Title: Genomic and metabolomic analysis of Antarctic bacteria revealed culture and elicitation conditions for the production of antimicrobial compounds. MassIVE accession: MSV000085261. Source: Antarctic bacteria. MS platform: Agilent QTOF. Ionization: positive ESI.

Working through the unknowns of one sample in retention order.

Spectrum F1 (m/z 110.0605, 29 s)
{"peaks": [[95.0375, 30.4], [94.0272, 66.8, "C5H4NO+"], [93.0541, 19.5], [82.0659, 24.0, "C5H8N+"], [80.0481, 20.2, "C5H6N+"], [68.0230, 26.0], [67.0428, 100.0], [67.0146, 27.9], [66.0443, 14.2], [56.9626, 12.5], [55.9360, 29.5], [55.0522, 24.8], [53.0391, 67.4, "C4H5+"], [52.0185, 13.0, "C3H2N+"]]}
Result: C6H8NO+; most likely C6H7NO as [M+H]+. No structure assigned. Estimated probability 0.89.
Possible structures for C6H7NO [M+H]+ (probability): 18% 6-Methyl-3-hydroxypyridine, Cc1ccc(O)cn1 | 9% 1-Methyl-2-pyridone, Cn1ccccc1=O | 73% something else

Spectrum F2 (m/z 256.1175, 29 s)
{"peaks": [[256.1164, 100.0, "precursor"], [238.1024, 1.7], [226.0152, 2.1], [225.2150, 0.9], [225.0868, 3.3], [224.0898, 13.6, "C11H14NO4+"], [211.0199, 4.4], [157.0384, 1.1], [150.9736, 2.3], [147.0637, 3.3, "C6H11O4+"], [140.0639, 0.9], [110.0581, 7.6, "C6H8NO+"], [72.9250, 0.5]]}
Result: C12H18NO5+; most likely C12H17NO5 as [M+H]+. No structure assigned. This scan alone may not settle the call. Estimated probability 0.77.

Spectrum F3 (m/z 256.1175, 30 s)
{"peaks": [[138.0875, 12.7], [129.0447, 31.5], [125.0837, 17.8], [124.0708, 18.4], [122.0710, 13.5], [110.0603, 100.0, "C6H8NO+"], [107.0717, 21.0], [96.9944, 12.1], [96.0768, 12.8], [94.0273, 18.5, "C5H4NO+"], [82.0643, 22.7, "C5H8N+"], [69.0342, 78.2, "C4H5O+"], [59.0485, 12.2, "C3H7O+"], [55.0171, 10.9, "C3H3O+"]]}
Result: C12H18NO5+; most likely C12H17NO5 as [M+H]+. No structure assigned. This scan alone may not settle the call. Estimated probability 0.77.

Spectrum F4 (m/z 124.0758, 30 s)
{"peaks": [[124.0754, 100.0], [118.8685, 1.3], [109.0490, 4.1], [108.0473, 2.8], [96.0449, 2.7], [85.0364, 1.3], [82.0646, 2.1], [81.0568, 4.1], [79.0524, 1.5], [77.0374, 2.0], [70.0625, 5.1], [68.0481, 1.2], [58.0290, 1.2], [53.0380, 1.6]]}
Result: C7H10NO+; most likely C7H9NO as [M+H]+. No structure assigned.

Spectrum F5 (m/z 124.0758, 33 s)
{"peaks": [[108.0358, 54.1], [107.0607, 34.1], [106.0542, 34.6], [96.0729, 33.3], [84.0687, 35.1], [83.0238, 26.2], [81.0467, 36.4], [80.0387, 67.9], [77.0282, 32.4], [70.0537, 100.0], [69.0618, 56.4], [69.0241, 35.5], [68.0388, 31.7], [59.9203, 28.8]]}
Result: Best ion formula, uncertain: C7H10NO+. This scan alone may not settle the call.

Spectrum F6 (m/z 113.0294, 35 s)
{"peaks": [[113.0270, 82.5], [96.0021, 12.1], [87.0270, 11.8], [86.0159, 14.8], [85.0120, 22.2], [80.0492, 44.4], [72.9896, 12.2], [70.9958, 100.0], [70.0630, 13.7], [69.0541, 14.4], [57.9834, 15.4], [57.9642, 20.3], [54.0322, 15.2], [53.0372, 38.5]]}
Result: Precursor loses NH3 to 96.0021. By mass alone: 54.0322 C3H4N+.

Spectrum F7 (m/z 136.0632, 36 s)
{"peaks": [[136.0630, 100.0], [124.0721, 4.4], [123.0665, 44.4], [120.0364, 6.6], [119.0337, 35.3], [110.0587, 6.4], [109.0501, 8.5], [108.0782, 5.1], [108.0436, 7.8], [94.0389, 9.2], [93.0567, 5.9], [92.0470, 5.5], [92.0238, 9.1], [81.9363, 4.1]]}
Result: Precursor loses HNCO to 93.0567.

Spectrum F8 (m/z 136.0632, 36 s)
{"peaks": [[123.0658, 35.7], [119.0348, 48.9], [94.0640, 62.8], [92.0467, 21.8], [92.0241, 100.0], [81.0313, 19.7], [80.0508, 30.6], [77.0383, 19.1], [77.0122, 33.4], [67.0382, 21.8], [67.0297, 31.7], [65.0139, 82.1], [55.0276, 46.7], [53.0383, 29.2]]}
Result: By mass alone: 80.0508 C5H6N+, 67.0297 C3H3N2+.

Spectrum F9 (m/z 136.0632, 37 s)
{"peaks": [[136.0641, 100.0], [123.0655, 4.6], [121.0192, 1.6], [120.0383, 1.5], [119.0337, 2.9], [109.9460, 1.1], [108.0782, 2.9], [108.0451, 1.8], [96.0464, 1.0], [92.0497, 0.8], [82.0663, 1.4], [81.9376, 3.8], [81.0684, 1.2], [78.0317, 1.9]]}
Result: By mass alone: 92.0497 C6H6N+, 82.0663 C5H8N+.

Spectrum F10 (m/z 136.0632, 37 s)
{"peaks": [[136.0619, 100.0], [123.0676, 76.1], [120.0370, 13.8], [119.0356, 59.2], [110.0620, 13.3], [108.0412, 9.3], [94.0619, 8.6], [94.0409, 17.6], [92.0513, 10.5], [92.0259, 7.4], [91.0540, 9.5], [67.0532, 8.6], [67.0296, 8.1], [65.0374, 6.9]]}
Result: By mass alone: 91.0540 C7H7+, 67.0296 C3H3N2+.

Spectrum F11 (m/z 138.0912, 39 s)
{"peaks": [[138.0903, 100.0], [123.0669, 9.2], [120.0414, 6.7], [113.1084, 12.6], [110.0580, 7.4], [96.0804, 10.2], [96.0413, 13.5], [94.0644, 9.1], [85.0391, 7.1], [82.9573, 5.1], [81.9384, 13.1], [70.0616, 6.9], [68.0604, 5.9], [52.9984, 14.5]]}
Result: C8H12NO+; most likely C8H11NO as [M+H]+. No structure assigned.

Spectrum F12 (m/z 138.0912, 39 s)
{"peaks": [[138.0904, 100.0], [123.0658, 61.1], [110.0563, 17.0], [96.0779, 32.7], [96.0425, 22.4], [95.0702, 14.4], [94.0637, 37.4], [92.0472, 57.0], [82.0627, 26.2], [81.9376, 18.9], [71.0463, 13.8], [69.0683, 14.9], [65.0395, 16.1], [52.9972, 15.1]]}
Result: C8H12NO+; most likely C8H11NO as [M+H]+. No structure assigned. Much of the strong signal is not assigned to this ion.

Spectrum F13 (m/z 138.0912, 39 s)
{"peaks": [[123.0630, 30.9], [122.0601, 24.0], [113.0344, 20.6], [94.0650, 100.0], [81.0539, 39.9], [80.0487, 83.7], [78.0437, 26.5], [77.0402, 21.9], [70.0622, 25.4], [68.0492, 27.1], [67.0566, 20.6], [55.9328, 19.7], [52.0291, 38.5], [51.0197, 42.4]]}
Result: C8H12NO+; most likely C8H11NO as [M+H]+. No structure assigned. Much of the strong signal is not assigned to this ion.

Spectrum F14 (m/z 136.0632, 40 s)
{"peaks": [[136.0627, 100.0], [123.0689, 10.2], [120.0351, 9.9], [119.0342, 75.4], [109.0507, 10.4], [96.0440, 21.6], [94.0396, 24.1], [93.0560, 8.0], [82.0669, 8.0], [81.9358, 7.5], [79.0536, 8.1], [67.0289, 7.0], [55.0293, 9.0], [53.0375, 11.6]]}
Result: By mass alone: 67.0289 C3H3N2+, 55.0293 C2H3N2+.

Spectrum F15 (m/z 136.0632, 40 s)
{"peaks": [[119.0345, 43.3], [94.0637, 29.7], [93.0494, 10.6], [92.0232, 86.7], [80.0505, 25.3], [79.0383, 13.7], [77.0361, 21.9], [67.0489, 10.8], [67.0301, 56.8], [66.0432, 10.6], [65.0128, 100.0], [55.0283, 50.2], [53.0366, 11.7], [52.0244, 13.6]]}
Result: By mass alone: 80.0505 C5H6N+, 67.0301 C3H3N2+.

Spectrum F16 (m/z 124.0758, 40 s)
{"peaks": [[124.0752, 100.0, "precursor"], [109.0543, 8.1], [106.0650, 3.3, "C7H8N+"], [98.0612, 15.5, "C5H8NO+"], [97.0496, 8.2], [96.0803, 5.5, "C6H10N+"], [81.0308, 5.6], [80.0510, 4.7], [70.9785, 6.2], [70.0662, 3.8, "C4H8N+"], [57.0351, 6.5], [56.0494, 4.0, "C3H6N+"], [55.0532, 16.2, "C4H7+"], [55.0182, 6.2, "C3H3O+"]]}
Result: C7H10NO+; most likely C7H9NO as [M+H]+. No structure assigned. Estimated probability 0.82.

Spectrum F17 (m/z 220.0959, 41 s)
{"peaks": [[220.0963, 26.0, "precursor"], [203.0895, 26.2], [202.0851, 100.0, "C12H12NO2+"], [175.0917, 16.0], [174.0899, 75.1, "C11H12NO+"], [159.0678, 8.3], [146.0618, 7.9], [136.0383, 75.8, "C7H6NO2+"], [133.0622, 14.2], [131.0731, 9.4], [129.0687, 13.1, "C10H9+"], [124.0783, 7.3], [122.0583, 11.3, "C7H8NO+"], [108.0428, 8.7, "C6H6NO+"]]}
Result: Composition C12H14NO3+; not identified further. This scan alone may not settle the call. Estimated probability 0.96.

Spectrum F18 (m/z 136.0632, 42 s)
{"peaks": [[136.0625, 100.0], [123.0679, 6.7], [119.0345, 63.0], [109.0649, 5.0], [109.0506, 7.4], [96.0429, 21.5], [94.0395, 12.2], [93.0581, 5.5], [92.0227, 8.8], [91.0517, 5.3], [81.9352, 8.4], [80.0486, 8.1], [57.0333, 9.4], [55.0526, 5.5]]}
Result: By mass alone: 55.0526 C4H7+.

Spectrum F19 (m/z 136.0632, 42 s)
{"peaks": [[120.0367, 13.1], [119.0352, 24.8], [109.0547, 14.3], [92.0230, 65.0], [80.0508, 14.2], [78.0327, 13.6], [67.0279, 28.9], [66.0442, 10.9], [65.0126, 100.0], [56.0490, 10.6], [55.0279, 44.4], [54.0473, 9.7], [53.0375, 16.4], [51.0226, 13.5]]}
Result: By mass alone: 80.0508 C5H6N+, 67.0279 C3H3N2+, 56.0490 C3H6N+.

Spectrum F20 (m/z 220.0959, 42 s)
{"peaks": [[220.0955, 100.0, "precursor"], [203.0872, 8.5], [202.0837, 36.5, "C12H12NO2+"], [180.1134, 1.8], [176.9608, 3.0], [175.0923, 1.7], [174.0890, 8.9, "C11H12NO+"], [159.0680, 3.8], [151.8717, 2.4], [150.0616, 3.1], [146.0683, 1.6], [136.0382, 2.6, "C7H6NO2+"], [83.0453, 1.5]]}
Result: Composition C12H14NO3+; not identified further. This scan alone may not settle the call. Estimated probability 0.93.

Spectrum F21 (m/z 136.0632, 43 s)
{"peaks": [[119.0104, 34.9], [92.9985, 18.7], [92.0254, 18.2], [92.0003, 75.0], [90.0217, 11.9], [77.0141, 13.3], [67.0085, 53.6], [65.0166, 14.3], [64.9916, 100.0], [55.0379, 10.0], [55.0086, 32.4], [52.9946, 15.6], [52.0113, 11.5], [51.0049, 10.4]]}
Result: Precursor loses C2H6O to 90.0217.

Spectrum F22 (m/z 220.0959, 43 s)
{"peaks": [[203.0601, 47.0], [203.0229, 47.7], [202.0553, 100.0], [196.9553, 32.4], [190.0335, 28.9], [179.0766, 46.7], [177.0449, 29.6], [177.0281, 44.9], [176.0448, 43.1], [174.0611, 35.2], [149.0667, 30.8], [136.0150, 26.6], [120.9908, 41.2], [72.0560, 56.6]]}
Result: Best ion formula, uncertain: C12H14NO3+.

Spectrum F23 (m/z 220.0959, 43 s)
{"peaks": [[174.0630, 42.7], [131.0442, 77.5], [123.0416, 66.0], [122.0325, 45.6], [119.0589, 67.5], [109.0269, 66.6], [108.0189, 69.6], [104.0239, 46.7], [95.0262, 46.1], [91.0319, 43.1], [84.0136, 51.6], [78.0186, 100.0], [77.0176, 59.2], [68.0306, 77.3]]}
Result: Best ion formula, uncertain: C12H14NO3+. Much of the strong signal is not assigned to this ion.

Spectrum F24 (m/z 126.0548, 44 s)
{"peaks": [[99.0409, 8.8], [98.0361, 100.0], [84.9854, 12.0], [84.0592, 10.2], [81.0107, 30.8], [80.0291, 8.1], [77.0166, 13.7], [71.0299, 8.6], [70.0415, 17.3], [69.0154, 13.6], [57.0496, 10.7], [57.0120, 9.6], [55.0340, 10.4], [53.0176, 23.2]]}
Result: Best ion formula, uncertain: C6H8NO2+.

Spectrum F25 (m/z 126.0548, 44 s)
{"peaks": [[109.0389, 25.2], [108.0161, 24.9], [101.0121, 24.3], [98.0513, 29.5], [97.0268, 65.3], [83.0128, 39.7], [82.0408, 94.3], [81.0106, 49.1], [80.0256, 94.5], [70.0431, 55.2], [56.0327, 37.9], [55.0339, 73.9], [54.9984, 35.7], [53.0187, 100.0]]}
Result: Best ion formula, uncertain: C6H8NO2+. Much of the strong signal is not assigned to this ion.

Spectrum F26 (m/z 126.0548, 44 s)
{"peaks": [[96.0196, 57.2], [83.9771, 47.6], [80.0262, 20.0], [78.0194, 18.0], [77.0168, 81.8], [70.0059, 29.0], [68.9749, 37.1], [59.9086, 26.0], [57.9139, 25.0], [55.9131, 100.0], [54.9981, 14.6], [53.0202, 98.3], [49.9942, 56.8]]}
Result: Best ion formula, uncertain: C6H8NO2+. This scan alone may not settle the call. Much of the strong signal is not assigned to this ion.

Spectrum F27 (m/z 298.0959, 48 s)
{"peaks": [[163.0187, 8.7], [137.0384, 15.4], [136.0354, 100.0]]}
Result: Composition C11H16N5O3S+; not identified further. This scan alone may not settle the call.

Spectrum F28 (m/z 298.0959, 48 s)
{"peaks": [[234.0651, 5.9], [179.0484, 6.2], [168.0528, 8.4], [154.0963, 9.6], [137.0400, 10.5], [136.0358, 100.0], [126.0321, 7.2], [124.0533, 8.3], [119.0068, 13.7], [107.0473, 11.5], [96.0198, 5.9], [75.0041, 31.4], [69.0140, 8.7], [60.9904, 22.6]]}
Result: Composition C11H16N5O3S+; not identified further. This scan alone may not settle the call. Much of the strong signal is not assigned to this ion.

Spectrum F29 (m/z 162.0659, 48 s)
{"peaks": [[122.0302, 8.6], [121.0268, 8.0], [120.0308, 100.0], [118.0138, 16.2], [117.0297, 9.8], [94.0234, 9.3], [93.0216, 62.5], [91.0300, 8.6, "C5H3N2+"], [78.0126, 11.3], [77.0156, 7.8], [66.0135, 25.1], [65.0182, 20.3], [63.9972, 8.3], [51.9989, 14.6]]}
Result: C8H8N3O+; most likely C8H7N3O as [M+H]+. No structure assigned. This scan alone may not settle the call. Estimated probability 0.83.
Possible structures for C8H7N3O [M+H]+ (probability): 11% 4-Acetylimidazo[4,5-c]pyridine, CC(=O)c1nccc2nc[nH]c12 | 5% 1-(7H-pyrrolo[2,3-d]pyrimidin-2-yl)ethanone, CC(=O)c1ncc2cc[nH]c2n1 | 84% something else
